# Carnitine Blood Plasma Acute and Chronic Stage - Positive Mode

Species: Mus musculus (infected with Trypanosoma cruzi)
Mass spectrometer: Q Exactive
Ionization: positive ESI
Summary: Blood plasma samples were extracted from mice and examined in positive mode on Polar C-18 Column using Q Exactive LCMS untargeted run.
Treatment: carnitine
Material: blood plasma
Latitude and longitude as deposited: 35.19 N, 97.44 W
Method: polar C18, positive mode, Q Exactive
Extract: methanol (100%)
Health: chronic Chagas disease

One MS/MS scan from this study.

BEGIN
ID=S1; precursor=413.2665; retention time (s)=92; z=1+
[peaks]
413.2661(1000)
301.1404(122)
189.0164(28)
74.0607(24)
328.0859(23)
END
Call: The ion is C24H38NaO4+.
